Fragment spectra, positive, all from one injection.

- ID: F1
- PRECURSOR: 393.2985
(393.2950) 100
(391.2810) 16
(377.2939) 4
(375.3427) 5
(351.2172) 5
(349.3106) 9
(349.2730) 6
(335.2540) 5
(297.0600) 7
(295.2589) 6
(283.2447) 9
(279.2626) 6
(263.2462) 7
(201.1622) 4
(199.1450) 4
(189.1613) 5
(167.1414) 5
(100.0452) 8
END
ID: Losses from the precursor: CO2 to 349.3106. Elutes at 7.9 min.

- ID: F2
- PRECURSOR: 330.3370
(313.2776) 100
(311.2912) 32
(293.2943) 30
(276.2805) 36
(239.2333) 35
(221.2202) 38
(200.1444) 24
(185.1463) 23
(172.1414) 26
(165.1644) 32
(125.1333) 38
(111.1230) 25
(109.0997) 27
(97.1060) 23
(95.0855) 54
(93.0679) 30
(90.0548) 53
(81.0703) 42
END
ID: Fragments with one fitting formula: 125.1333 C9H17+, 95.0855 C7H11+, 90.0548 C3H8NO2+, 81.0703 C6H9+. Elutes at 7.0 min.

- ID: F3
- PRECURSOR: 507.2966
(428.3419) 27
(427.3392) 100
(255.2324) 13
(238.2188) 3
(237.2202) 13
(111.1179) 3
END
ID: [M+Na]+ of C23H48O8S; a weak lead is CCCCCCCCCCCCCCCOCCOCCOCCOCCOS(=O)(=O)O or something close to it. Class: Organic sulfuric acids and derivatives. Estimated probability 0.62. Elutes at 7.1 min.
Candidates for C23H48O8S [M+Na]+, with the chance of each: 62% CCCCCCCCCCCCCCCOCCOCCOCCOCCOS(=O)(=O)O | 38% other
Peak formulas, by exact mass: 255.2324 C16H31O2+ | 427.3392 C23H48NaO5+ (loss of SO3)

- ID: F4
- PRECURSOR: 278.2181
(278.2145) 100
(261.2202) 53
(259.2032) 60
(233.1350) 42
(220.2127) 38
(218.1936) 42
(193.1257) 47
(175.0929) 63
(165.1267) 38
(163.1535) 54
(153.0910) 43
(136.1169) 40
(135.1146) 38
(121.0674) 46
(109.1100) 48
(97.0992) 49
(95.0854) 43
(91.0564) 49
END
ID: Fragments with one fitting formula: 95.0854 C7H11+. Elutes at 6.2 min.

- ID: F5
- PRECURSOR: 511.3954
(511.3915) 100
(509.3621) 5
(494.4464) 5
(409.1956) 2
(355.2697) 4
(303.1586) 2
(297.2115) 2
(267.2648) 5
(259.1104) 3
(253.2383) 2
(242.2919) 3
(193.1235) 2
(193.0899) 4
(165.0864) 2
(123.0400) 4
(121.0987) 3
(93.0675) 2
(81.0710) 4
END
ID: Fragments with one fitting formula: 81.0710 C6H9+. Elutes at 8.1 min.

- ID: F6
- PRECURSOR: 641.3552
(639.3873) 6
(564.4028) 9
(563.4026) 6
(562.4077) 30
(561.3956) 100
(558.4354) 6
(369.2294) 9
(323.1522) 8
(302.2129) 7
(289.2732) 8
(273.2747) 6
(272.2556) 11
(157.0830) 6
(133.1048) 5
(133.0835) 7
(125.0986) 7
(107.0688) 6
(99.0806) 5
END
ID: Ion C28H58NaO12S+, likely [M+Na]+ of C28H58O12S; structure open. This ion alone may not settle the call. Estimated probability 0.81. Elutes at 6.1 min.
Peak formulas, by exact mass: 99.0806 C6H11O+ | 107.0688 C4H11O3+ | 133.1048 C7H17S+ | 157.0830 C6H14NaO3+ | 289.2732 C17H37O3+ | 323.1522 C14H27O6S+ | 369.2294 C17H37O6S+ | 561.3956 C28H58NaO9+ (loss of SO3)

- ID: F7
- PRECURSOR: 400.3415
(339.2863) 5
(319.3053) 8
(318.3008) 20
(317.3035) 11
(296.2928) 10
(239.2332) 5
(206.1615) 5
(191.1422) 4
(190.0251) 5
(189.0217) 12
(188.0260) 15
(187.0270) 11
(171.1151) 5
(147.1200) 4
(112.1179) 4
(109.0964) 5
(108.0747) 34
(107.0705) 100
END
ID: Best ion formula, uncertain: C23H46NO4+. Estimated probability 0.83. Elutes at 7.0 min.
Peak formulas, by exact mass: 107.0705 C4H11O3+ | 191.1422 C13H19O+ | 296.2928 C19H38NO+ (loss of C4H8O3) | 317.3035 C19H41O3+ (loss of C4H5NO) | 318.3008 C18H40NO3+ (loss of C5H6O) | 339.2863 C21H39O3+ (loss of C2H7NO)

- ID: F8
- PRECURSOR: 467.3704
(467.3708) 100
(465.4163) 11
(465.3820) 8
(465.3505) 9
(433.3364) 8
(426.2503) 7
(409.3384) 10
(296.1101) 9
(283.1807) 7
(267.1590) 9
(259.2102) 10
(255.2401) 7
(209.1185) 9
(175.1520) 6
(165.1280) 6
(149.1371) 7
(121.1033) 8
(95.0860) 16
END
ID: Fragments with one fitting formula: 165.1280 C11H17O+, 95.0860 C7H11+. Elutes at 8.2 min.

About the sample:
Organism or sample type: Homo sapiens
MS platform: maXis
Preparation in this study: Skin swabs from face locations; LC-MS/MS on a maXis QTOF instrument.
Sample metadata: time: day 1, 24 hours after first use; treatment: Colgate facial cleanser; material: facial skin swab
Study: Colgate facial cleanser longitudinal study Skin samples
